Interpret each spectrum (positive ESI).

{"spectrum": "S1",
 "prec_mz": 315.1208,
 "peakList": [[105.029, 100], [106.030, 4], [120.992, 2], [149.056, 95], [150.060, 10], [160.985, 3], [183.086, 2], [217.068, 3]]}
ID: The ion is C18H19O5+. A better scan would help confirm this. Some main peaks are unassigned, so the spectrum may be mixed. It comes off at 2.2 min.

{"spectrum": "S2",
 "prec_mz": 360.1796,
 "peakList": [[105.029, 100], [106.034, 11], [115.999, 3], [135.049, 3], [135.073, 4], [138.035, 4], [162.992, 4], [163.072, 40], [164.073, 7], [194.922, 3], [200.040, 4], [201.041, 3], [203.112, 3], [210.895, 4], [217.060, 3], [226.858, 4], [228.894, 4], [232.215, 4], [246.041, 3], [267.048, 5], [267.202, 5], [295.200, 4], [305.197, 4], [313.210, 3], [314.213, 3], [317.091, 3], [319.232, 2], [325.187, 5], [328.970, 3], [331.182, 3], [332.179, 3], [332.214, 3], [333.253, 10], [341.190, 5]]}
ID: Best ion formula, uncertain: C20H26NO5+. A better scan would help confirm this. Some main peaks are unassigned, so the spectrum may be mixed. It comes off at 2.3 min.

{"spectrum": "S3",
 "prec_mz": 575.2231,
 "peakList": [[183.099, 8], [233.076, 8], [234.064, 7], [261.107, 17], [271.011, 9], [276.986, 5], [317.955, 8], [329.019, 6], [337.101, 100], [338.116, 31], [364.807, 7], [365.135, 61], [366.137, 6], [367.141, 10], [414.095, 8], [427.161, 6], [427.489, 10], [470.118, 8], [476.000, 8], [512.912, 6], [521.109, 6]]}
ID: Best ion formula, uncertain: C31H36NaO9+. A better scan would help confirm this. Some main peaks are unassigned, so the spectrum may be mixed. It comes off at 2.3 min.

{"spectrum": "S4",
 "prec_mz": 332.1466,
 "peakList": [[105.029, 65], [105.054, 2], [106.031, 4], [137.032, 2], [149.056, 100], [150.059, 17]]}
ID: Best ion formula, uncertain: C18H22NO5+. A better scan would help confirm this. Some main peaks are unassigned, so the spectrum may be mixed. It comes off at 2.8 min.

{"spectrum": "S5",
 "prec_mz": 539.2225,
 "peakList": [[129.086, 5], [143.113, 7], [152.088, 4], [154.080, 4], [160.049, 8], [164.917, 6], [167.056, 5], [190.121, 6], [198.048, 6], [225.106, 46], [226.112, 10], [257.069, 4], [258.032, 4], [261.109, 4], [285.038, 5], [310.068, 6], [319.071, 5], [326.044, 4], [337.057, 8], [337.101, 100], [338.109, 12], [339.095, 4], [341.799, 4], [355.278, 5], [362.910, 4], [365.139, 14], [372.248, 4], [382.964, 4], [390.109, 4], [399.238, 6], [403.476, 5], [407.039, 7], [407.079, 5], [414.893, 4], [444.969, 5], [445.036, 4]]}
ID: Best ion formula, uncertain: C28H36NaO9+. A better scan would help confirm this. Some main peaks are unassigned, so the spectrum may be mixed. It comes off at 2.8 min.

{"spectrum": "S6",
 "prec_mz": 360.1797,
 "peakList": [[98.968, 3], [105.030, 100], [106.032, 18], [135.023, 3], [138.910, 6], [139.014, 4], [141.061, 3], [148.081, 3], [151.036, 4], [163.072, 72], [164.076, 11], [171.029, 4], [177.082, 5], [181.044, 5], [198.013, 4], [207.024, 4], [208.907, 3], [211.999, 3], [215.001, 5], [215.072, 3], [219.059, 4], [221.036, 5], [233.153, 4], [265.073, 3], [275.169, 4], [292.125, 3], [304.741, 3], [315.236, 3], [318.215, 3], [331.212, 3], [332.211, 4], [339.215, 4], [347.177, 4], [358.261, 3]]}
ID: The ion is C20H26NO5+. A better scan would help confirm this. Some main peaks are unassigned, so the spectrum may be mixed. It comes off at 2.8 min.

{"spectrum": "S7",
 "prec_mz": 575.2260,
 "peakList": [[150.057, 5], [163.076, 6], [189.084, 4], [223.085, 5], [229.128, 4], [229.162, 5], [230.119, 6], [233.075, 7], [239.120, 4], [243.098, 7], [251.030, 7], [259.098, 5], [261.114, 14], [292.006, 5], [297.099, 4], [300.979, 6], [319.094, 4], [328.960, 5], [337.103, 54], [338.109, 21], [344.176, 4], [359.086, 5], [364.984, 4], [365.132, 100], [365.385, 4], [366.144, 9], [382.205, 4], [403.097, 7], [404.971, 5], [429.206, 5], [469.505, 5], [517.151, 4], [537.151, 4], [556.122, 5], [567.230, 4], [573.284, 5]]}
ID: Best ion formula, uncertain: C31H36NaO9+. A better scan would help confirm this. It comes off at 2.8 min.

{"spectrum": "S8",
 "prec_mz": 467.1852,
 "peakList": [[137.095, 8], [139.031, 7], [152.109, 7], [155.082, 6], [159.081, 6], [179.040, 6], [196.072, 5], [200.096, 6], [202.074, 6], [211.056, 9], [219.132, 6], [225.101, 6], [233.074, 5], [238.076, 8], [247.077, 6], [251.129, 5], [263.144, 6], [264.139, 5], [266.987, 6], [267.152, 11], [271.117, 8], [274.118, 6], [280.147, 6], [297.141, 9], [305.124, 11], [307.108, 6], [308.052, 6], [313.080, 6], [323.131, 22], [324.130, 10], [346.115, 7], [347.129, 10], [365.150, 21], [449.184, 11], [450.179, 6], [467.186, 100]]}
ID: Best ion formula, uncertain: C21H32NaO10+. A better scan would help confirm this. It comes off at 2.9 min.

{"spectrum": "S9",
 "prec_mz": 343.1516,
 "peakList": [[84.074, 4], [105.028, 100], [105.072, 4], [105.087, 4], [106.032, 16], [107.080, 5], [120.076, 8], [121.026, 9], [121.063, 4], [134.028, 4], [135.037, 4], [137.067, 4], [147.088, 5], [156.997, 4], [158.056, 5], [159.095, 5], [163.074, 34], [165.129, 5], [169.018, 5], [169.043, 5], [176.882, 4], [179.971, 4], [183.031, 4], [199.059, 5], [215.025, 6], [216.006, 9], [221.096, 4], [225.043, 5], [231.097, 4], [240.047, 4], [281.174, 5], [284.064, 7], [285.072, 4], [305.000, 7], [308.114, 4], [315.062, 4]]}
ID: Best ion formula, uncertain: C20H23O5+. Some main peaks are unassigned, so the spectrum may be mixed. It comes off at 3.3 min.

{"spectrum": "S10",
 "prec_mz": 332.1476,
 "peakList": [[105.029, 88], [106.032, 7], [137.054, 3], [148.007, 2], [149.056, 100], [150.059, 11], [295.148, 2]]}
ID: The ion is C18H22NO5+. A better scan would help confirm this. Some main peaks are unassigned, so the spectrum may be mixed. It comes off at 3.3 min.

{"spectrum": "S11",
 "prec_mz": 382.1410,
 "peakList": [[105.030, 16, "C2H5N2O3+"], [106.061, 100], [113.033, 14], [114.032, 44], [118.062, 30], [126.034, 16], [130.062, 16], [145.075, 20, "C9H9N2+"], [146.059, 12, "C9H8NO+"], [154.028, 11], [157.070, 10], [160.039, 44, "C9H6NO2+"], [173.067, 36], [178.082, 44, "C5H12N3O4+"], [186.047, 16], [187.054, 25], [189.074, 9], [200.035, 15, "C11H6NO3+ (C6H18N2O2S lost)"], [200.056, 12], [201.065, 42, "C11H9N2O2+ (C6H15NO3S lost)"], [202.068, 15], [205.093, 10], [206.085, 10], [213.068, 26, "C9H13N2O2S+ (C8H11NO3 lost)"], [214.067, 10], [215.076, 11, "C13H13NS+•"], [217.043, 10, "C11H9N2OS+ (C6H15NO4 lost)"], [219.072, 11], [226.102, 11, "C12H18O2S+•"], [247.072, 16, "C15H9N3O+•"], [259.070, 23, "C13H11N2O4+ (C4H13NOS lost)"], [261.091, 9, "C10H17N2O4S+ (C7H7NO lost)"], [285.121, 16], [287.085, 12, "C15H15N2O2S+ (C2H9NO3 lost)"], [305.090, 14], [333.087, 23]]}
ID: Best ion formula, uncertain: C17H24N3O5S+. A better scan would help confirm this. Confidence 0.71. It comes off at 3.4 min.

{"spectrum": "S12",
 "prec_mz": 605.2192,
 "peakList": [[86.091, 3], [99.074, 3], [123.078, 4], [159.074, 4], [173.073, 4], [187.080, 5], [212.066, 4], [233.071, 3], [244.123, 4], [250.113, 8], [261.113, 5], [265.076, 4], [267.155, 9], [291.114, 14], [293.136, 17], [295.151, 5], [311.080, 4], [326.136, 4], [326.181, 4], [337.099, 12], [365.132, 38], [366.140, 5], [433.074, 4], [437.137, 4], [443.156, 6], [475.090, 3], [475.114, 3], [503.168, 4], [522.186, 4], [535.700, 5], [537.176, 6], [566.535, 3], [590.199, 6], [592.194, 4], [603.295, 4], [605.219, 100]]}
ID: Best ion formula, uncertain: C28H38NaO13+. A better scan would help confirm this. It comes off at 3.4 min.

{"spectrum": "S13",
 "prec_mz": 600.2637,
 "peakList": [[97.027, 9, "C5H5O2+"], [101.070, 8], [149.053, 16], [152.085, 8], [163.073, 18], [177.050, 8], [187.083, 9], [191.143, 10, "C13H19O+"], [193.077, 11], [212.138, 9], [215.082, 7], [245.098, 8], [249.111, 100, "C14H17O4+"], [250.109, 26], [251.097, 8], [251.125, 19], [255.148, 8], [267.122, 7, "C14H19O5+"], [283.147, 36, "C22H19+"], [286.818, 8], [287.097, 10, "C9H19O10+"], [296.854, 8], [315.043, 8], [331.020, 10], [336.148, 10], [337.104, 56], [337.166, 8], [338.115, 9], [346.128, 8, "C18H20NO6+"], [350.107, 8, "C13H20NO10+"], [351.012, 8], [365.130, 39, "C11H25O13+"], [373.087, 14], [380.177, 9], [422.101, 8], [473.104, 8]]}
ID: [M+NH4]+ of C28H38O13; probably Lyoniresinol 9'-glucoside, COc1cc(C2c3c(cc(OC)c(O)c3OC)CC(CO)C2COC2OC(CO)C(O)C(O)C2O)cc(OC)c1O or a near isomer. Class: Lignan glycosides. A better scan would help confirm this. Confidence 0.85. It comes off at 3.5 min.
Structure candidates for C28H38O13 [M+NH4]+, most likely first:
  Lyoniresinol 9'-glucoside, COc1cc(C2c3c(cc(OC)c(O)c3OC)CC(CO)C2COC2OC(CO)C(O)C(O)C2O)cc(OC)c1O 31%
  COc1cc(C2c3c(cc(OC)c(OC)c3O)CC(CO)C2COC2OC(CO)C(O)C(O)C2O)cc(OC)c1O 15%
  COc1cc(C2c3c(cc(OC)c(OC)c3O)CC(COC3OC(CO)C(O)C(O)C3O)C2CO)cc(O)c1OC 6%
  Lyoniresinol 9-glucoside, COc1cc(C2c3c(cc(OC)c(O)c3OC)CC(COC3OC(CO)C(O)C(O)C3O)C2CO)cc(OC)c1O 4%
  COc1cc(C2c3cc(OC)c(O)c(OC)c3CC(CO)C2COC2OC(CO)C(O)C(O)C2O)cc(OC)c1O 4%
  not listed 40%

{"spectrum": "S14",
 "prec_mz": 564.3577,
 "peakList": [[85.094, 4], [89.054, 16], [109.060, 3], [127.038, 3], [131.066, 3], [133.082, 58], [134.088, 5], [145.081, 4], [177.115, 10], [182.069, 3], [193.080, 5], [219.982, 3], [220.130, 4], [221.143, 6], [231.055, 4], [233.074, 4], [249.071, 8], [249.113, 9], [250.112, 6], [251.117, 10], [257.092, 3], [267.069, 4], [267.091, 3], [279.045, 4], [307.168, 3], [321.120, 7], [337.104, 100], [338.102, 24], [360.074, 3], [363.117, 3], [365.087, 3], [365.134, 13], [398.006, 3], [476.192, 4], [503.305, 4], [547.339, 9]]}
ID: Best ion formula, uncertain: C24H54NO13+. A better scan would help confirm this. Some main peaks are unassigned, so the spectrum may be mixed. It comes off at 3.5 min.

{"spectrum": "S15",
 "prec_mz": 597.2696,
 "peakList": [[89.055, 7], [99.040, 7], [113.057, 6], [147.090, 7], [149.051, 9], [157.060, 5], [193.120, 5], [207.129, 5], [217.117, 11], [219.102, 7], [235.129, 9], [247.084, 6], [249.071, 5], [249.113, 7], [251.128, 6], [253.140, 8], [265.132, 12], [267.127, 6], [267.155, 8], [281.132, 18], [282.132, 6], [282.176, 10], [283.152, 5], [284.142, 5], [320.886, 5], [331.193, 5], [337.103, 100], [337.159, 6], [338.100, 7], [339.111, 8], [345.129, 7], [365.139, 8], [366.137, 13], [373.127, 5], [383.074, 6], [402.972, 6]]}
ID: Best ion formula, uncertain: C26H45O15+. A better scan would help confirm this. Some main peaks are unassigned, so the spectrum may be mixed. It comes off at 3.6 min.

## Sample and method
Sample origin: Homo sapiens
Acquired on: maXis
Study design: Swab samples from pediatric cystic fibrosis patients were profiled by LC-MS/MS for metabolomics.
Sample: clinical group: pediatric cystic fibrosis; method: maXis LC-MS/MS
Dataset: Pediatric CF samples
Keywords: Cystic fibrosis, pediatric
